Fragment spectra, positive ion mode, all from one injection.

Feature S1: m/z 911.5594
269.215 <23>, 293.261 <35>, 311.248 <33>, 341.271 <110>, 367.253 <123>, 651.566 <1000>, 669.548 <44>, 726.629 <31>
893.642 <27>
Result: Ion formula C49H84O13P+; adduct and structure open. A better scan would help confirm this. tR 48.9 min.

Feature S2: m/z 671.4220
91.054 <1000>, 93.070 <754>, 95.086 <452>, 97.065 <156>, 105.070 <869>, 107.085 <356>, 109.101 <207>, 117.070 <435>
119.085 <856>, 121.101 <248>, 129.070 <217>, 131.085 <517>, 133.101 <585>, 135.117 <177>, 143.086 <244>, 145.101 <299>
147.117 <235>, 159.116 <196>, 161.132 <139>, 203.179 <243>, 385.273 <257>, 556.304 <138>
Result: By mass alone: 161.132 C12H17+, 159.116 C12H15+, 147.117 C11H15+, 145.101 C11H13+, 143.086 C11H11+, 135.117 C10H15+, 133.101 C10H13+, 131.085 C10H11+, 129.070 C10H9+, 121.101 C9H13+, 119.085 C9H11+, 117.070 C9H9+, 109.101 C8H13+, 107.085 C8H11+, 105.070 C8H9+, 97.065 C6H9O+, 95.086 C7H11+, 93.070 C7H9+, 91.054 C7H7+. Commonly read as 91.054 (benzyl or tropylium), though other structures fit. Tentative formulas, best first: C50H55O+, score 0.09. tR 49.0 min.

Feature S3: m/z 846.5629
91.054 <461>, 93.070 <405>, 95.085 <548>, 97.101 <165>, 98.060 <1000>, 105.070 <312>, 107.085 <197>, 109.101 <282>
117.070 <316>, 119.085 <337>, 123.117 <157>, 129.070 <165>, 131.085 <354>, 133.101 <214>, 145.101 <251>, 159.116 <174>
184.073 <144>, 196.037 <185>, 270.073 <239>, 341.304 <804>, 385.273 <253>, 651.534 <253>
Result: By mass alone: 159.116 C12H15+, 145.101 C11H13+, 133.101 C10H13+, 131.085 C10H11+, 129.070 C10H9+, 123.117 C9H15+, 119.085 C9H11+, 117.070 C9H9+, 109.101 C8H13+, 107.085 C8H11+, 105.070 C8H9+, 98.060 C5H8NO+, 97.101 C7H13+, 95.085 C7H11+, 93.070 C7H9+, 91.054 C7H7+. Commonly read as 91.054 (benzyl or tropylium), though other structures fit. tR 49.0 min.

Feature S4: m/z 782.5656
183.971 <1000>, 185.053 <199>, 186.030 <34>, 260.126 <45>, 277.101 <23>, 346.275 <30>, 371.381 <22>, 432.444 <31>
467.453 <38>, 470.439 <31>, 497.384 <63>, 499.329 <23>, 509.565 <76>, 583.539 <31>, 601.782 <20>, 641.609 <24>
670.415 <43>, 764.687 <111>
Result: Tentative composition C44H81NO8P+. Some main peaks are unassigned, so the spectrum may be mixed. tR 49.0 min.

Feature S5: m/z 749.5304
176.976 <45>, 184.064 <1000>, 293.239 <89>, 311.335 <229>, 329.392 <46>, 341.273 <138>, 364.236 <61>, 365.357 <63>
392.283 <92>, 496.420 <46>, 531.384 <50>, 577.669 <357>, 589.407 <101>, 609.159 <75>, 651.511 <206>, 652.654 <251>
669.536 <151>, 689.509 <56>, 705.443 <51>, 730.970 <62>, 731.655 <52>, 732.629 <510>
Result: Tentative composition C40H78O10P+. A better scan would help confirm this. tR 49.4 min.

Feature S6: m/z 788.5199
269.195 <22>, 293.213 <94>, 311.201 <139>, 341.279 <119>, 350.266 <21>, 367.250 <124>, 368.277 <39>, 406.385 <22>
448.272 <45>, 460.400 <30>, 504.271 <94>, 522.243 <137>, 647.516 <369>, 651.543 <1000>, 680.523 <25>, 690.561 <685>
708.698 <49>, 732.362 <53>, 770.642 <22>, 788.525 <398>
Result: Ion formula C45H75NO8P+; adduct and structure open. A better scan would help confirm this. tR 49.4 min.

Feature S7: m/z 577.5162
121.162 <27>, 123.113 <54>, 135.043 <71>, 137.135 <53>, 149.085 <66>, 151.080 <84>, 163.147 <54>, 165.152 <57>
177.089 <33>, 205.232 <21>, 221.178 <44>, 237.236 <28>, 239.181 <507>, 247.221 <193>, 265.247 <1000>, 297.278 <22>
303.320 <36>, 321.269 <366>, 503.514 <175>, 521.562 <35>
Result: Tentative composition C37H69O4+. A better scan would help confirm this. tR 49.5 min.

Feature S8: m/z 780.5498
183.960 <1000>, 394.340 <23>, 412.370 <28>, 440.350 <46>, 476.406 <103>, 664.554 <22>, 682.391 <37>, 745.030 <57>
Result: Tentative composition C44H79NO8P+. Some main peaks are unassigned, so the spectrum may be mixed. tR 49.5 min.

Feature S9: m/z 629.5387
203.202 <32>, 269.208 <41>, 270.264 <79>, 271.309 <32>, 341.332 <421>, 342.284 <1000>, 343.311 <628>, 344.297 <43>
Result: Tentative composition C41H71O4+. What was isolated is the M+2 isotope of that ion. tR 49.6 min.

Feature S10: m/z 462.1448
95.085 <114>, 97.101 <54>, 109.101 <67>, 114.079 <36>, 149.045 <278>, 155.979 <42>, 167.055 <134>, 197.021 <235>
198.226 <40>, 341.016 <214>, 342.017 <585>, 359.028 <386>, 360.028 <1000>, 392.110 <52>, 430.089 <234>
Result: By mass alone: 109.101 C8H13+, 97.101 C7H13+, 95.085 C7H11+. tR 49.7 min.

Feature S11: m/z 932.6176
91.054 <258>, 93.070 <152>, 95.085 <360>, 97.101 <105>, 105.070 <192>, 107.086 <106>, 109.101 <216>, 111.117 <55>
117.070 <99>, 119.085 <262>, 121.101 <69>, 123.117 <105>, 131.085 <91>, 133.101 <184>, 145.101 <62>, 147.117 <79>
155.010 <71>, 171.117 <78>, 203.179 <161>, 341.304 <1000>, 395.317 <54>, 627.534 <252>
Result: By mass alone: 171.117 C13H15+, 147.117 C11H15+, 145.101 C11H13+, 133.101 C10H13+, 131.085 C10H11+, 123.117 C9H15+, 121.101 C9H13+, 119.085 C9H11+, 117.070 C9H9+, 111.117 C8H15+, 109.101 C8H13+, 107.086 C8H11+, 105.070 C8H9+, 97.101 C7H13+, 95.085 C7H11+, 93.070 C7H9+, 91.054 C7H7+. Commonly read as 91.054 (benzyl or tropylium), though other structures fit. tR 49.7 min.

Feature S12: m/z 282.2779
95.085 <117> C7H11+, 97.101 <162> C7H13+, 100.076 <77> C5H10NO+, 109.101 <90> C8H13+, 111.080 <61> C7H11O+, 111.117 <111> C8H15+, 114.091 <122> C6H12NO+, 121.101 <83> C9H13+
123.117 <51> C9H15+, 125.096 <49> C8H13O+, 128.107 <89> C7H14NO+, 135.116 <128> C10H15+, 139.111 <47> C9H15O+, 142.122 <69> C8H16NO+, 149.132 <119> C11H17+, 156.138 <50> C9H18NO+
163.148 <82>, 170.154 <48> C10H20NO+, 191.179 <47>, 247.241 <371> C18H31+, 265.252 <322> C18H33O+, 282.279 <1000> C18H36NO+ precursor
Result: Tentatively the lipid FA 18:1 amide (C18H35NO, [M+H]+). Confidence 0.53. tR 49.7 min.

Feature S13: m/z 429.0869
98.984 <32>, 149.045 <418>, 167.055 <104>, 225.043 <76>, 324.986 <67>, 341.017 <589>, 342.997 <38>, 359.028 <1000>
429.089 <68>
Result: Likely siloxane background ion. Confidence 0.95. tR 49.7 min.

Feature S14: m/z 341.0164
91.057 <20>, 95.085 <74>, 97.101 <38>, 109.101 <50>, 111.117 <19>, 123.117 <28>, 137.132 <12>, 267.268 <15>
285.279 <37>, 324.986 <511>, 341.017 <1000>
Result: By mass alone: 123.117 C9H15+, 109.101 C8H13+, 97.101 C7H13+, 95.085 C7H11+. Tentative formulas, best first: C10H15O9P2+, score 0.24; C10H13O11S+, score 0.09. tR 49.7 min.

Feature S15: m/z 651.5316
142.991 <52>, 145.091 <70>, 157.032 <54>, 169.085 <90> C9H13O3+, 171.047 <82>, 173.137 <75>, 183.045 <86>, 185.075 <65>
197.138 <74>, 199.152 <74>, 201.113 <83>, 209.128 <51>, 211.166 <75>, 213.081 <103>, 225.119 <57>, 239.172 <62>
253.094 <76>, 267.245 <117>, 293.131 <66>, 311.322 <51>, 341.248 <1000> C23H33O2+, 367.255 <203>
Result: Likely formula C43H72O5 ([M+H-H2O]+, ion C43H71O4+). Likely class: Glycerolipids. A better scan would help confirm this. Confidence 0.88. tR 49.8 min.

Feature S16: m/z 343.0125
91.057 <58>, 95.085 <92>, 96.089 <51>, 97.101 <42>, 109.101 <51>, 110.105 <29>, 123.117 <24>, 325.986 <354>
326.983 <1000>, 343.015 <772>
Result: Neutral losses: NH3 to 325.986. By mass alone: 109.101 C8H13+, 95.085 C7H11+. tR 49.9 min.

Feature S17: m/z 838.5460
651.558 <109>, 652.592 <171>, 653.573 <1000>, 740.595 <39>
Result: Tentatively the lipid PS 40:6 (C46H78NO10P, [M+H]+). What was isolated is the M+2 isotope of that ion. Confidence 0.51. tR 50.0 min.

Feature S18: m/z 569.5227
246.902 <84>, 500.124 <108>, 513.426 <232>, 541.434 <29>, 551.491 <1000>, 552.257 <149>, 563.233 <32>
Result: Tentative formulas, best first: C34H69N2O4+, score 0.12. tR 50.2 min.

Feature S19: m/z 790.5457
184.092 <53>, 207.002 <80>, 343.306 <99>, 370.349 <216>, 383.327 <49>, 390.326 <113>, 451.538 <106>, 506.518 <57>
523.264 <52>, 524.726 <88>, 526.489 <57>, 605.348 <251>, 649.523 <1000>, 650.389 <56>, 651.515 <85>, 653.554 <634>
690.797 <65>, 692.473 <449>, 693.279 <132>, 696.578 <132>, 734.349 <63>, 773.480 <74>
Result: Tentative composition C42H79NO10P+. What was isolated is the M+2 isotope of that ion. tR 50.3 min.

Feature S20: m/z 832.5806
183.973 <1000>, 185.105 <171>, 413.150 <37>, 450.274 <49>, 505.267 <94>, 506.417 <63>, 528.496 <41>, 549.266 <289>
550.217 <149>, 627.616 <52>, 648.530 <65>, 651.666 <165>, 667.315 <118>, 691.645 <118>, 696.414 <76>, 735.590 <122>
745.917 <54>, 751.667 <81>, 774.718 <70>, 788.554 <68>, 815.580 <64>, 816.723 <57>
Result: Ion formula C48H83NO8P+; adduct and structure open. A better scan would help confirm this. Some main peaks are unassigned, so the spectrum may be mixed. tR 50.3 min.

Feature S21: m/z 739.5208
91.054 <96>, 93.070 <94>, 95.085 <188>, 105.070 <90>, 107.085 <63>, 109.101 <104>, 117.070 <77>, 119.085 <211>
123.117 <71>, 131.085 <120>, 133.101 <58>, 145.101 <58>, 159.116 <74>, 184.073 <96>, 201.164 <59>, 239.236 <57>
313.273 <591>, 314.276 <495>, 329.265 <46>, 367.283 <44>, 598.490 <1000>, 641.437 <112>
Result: By mass alone: 159.116 C12H15+, 145.101 C11H13+, 133.101 C10H13+, 131.085 C10H11+, 123.117 C9H15+, 119.085 C9H11+, 117.070 C9H9+, 109.101 C8H13+, 107.085 C8H11+, 105.070 C8H9+, 95.085 C7H11+, 93.070 C7H9+, 91.054 C7H7+. tR 50.4 min.

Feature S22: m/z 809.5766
125.000 <36>, 184.073 <1000> C5H15NO4P+, 185.077 <305>, 186.077 <217>, 187.081 <24>
Result: Tentatively the lipid PE 40:6 (C45H78NO8P, [M+NH4]+). A better scan would help confirm this. Confidence 0.69. tR 50.4 min.

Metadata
Species: Mus musculus
Acquired on: LTQ Orbitrap Velos
Study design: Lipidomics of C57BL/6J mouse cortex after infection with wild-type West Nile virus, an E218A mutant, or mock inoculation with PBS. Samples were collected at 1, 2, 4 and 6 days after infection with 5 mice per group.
This injection: method: LC-MS/MS lipidomics, positive mode, C18 150 mm; treatment: West Nile virus E218A mutant; time: 4 days; material: brain cortex; strain: C57BL/6J; extract: MPLEx chloroform/methanol, lipid phase
Dataset: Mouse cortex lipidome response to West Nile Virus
Keywords: omics, lipidomics, WNV
